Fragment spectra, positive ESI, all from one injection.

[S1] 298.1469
# VERY STRONG (50-100%)
151.1118 [C10H15O+]
# STRONG (15-50%)
93.0701 [C7H9+], 254.1208 [C13H20NO2S+ loss of C2H4O]
# MEDIUM (4-15%)
79.0546 [C6H7+], 81.0701 [C6H9+], 91.0540 [C7H7+], 131.1613, 133.1010 [C10H13+], 203.2007, 262.9169, 298.1472 [precursor]
Ion formula probably C15H24NO3S+. Estimated probability 0.70. RT = 3.8 min

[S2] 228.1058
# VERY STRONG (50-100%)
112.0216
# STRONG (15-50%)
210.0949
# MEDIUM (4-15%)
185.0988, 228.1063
Candidate ion formulas, none certain: C11H18NO2S+ (78% of fragment height). The first would be C11H17NO2S as [M+H]+. Assuming C11H18NO2S+: main product ions: 210.0949 C11H16NOS+, 185.0988 C10H17OS+, 112.0216 C5H6NS+. Losses from the precursor: H2O to 210.0949. RT = 3.4 min

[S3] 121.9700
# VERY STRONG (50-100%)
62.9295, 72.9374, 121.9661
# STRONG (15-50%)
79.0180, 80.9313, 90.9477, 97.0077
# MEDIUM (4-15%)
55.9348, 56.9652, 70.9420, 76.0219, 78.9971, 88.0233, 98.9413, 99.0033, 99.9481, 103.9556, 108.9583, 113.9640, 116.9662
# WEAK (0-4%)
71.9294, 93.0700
Likely inorganic or metal-containing ion. Estimated probability 0.80. RT = 3.4 min

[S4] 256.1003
# VERY STRONG (50-100%)
256.1001 [precursor]
# STRONG (15-50%)
125.0961 [C8H13O+], 210.0950 [C11H16NOS+ loss of CH2O2], 228.1056 [C11H18NO2S+ loss of CO]
# MEDIUM (4-15%)
55.0184 [C3H3O+], 64.0705, 84.9600, 109.9892, 119.0855 [C9H11+], 140.0685, 158.9280, 204.9332, 232.9279, 250.9390
Ion formula C12H18NO3S+; adduct and structure open. This scan alone may not settle the call. Estimated probability 0.96. RT = 3.8 min

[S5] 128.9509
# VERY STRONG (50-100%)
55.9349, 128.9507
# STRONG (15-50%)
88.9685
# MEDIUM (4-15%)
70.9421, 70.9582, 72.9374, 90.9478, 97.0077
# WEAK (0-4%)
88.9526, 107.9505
Likely inorganic or metal-containing ion. Estimated probability 0.80. RT = 3.4 min

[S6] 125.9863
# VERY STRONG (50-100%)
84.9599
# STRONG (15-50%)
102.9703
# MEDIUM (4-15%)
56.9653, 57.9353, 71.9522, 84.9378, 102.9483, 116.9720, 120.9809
Likely inorganic or metal-containing ion. Estimated probability 0.80. RT = 3.7 min

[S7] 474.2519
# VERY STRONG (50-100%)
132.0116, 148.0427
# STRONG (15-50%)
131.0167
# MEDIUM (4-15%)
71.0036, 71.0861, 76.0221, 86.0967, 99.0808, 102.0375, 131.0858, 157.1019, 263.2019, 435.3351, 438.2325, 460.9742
Candidate ion formulas, none certain: C23H40NO7S+ (83% of fragment height). Small ions: 157.1019 C12H13+, 131.0858 C10H11+, 99.0808 C6H11O+, 86.0967 C5H12N+, 71.0861 C5H11+. RT = 3.8 min

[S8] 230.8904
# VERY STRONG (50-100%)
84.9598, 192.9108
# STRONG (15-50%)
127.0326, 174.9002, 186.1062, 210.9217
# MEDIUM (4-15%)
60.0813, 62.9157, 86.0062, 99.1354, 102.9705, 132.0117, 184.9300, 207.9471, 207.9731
Likely inorganic or metal-containing ion. Estimated probability 0.80. RT = 3.6 min

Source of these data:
Organism: Mus musculus
Instrument: Q Exactive
Sex: female
Material: kidney
Extract: methanol-water (1:1)
Method: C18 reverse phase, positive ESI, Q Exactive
Study: ABX 3D Mouse Plates 17-21
